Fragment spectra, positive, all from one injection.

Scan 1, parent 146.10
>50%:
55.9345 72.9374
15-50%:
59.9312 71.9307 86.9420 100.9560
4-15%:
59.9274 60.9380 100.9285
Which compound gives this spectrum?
Likely inorganic or metal-containing ion. RT = 8.7 min

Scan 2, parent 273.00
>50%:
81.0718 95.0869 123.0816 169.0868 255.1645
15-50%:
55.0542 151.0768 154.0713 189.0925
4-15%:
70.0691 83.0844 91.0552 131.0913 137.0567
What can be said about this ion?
Likely inorganic or metal-containing ion. This scan alone may not settle the call. RT = 8.7 min

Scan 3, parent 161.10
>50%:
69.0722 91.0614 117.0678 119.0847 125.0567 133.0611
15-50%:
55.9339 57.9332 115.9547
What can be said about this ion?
Likely inorganic or metal-containing ion. This scan alone may not settle the call. RT = 8.7 min

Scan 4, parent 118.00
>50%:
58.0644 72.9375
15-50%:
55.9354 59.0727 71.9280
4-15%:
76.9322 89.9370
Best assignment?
Likely inorganic or metal-containing ion. RT = 8.7 min

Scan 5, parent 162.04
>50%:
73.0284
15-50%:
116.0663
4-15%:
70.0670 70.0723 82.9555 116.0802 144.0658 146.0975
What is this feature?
By mass alone: 73.0284 C3H5O2+. RT = 8.7 min

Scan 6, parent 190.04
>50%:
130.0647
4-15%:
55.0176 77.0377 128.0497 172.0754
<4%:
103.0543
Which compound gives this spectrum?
Likely inorganic or metal-containing ion. This scan alone may not settle the call. RT = 8.6 min

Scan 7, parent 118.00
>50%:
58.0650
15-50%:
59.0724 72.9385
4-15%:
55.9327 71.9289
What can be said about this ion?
Likely inorganic or metal-containing ion. This scan alone may not settle the call. RT = 8.7 min

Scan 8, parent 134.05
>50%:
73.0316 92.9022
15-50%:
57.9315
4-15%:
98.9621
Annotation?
Likely inorganic or metal-containing ion. This scan alone may not settle the call. RT = 8.6 min

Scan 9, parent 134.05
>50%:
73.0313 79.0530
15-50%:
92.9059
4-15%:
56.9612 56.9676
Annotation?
Likely inorganic or metal-containing ion. This scan alone may not settle the call. RT = 8.7 min

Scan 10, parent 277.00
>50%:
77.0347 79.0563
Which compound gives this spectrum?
Likely inorganic or metal-containing ion. This scan alone may not settle the call. RT = 8.7 min

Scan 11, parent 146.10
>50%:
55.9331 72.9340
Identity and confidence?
Likely inorganic or metal-containing ion. This scan alone may not settle the call. RT = 8.7 min

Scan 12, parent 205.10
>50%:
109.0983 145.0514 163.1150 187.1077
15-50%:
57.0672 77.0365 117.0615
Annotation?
Likely inorganic or metal-containing ion. This scan alone may not settle the call. RT = 8.7 min

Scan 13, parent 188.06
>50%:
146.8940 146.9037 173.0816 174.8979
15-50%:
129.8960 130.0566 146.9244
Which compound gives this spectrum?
Likely inorganic or metal-containing ion. This scan alone may not settle the call. RT = 8.6 min

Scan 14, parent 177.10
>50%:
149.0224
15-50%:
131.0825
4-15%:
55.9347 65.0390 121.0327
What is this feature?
Likely inorganic or metal-containing ion. This scan alone may not settle the call. RT = 8.7 min

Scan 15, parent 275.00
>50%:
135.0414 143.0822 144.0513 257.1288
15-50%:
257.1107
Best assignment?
Likely inorganic or metal-containing ion. This scan alone may not settle the call. RT = 8.7 min

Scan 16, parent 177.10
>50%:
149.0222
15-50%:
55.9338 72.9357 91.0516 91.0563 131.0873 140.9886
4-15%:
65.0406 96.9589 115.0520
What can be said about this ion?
Likely inorganic or metal-containing ion. This scan alone may not settle the call. RT = 8.7 min

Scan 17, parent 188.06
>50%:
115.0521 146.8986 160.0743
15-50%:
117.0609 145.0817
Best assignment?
Likely inorganic or metal-containing ion. This scan alone may not settle the call. RT = 8.7 min

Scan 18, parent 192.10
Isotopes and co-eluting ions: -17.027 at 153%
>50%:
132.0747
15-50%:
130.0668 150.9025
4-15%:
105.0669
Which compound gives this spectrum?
Likely inorganic or metal-containing ion. This scan alone may not settle the call. RT = 8.6 min

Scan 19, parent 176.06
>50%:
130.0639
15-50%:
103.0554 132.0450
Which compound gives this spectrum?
Likely inorganic or metal-containing ion. This scan alone may not settle the call. RT = 8.6 min

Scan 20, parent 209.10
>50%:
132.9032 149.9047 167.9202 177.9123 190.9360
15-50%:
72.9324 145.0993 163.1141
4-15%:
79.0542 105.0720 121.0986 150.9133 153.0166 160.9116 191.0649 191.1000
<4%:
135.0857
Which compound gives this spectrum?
Likely inorganic or metal-containing ion. RT = 8.7 min

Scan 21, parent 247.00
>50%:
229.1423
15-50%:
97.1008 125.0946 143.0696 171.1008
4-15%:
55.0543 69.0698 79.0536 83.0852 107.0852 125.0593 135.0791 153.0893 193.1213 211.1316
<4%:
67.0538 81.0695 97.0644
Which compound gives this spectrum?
Likely inorganic or metal-containing ion. This scan alone may not settle the call. RT = 8.7 min

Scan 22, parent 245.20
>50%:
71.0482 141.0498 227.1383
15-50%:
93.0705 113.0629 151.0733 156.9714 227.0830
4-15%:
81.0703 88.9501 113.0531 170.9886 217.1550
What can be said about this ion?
Likely inorganic or metal-containing ion. This scan alone may not settle the call. RT = 8.7 min

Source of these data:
Sample origin: Mus musculus
Acquired on: ABI Sciex 5600 TripleTOF
Material: serum
Genotype: Ahr heterozygous (Ahr+/-)
Treatment: none (chow diet)
Run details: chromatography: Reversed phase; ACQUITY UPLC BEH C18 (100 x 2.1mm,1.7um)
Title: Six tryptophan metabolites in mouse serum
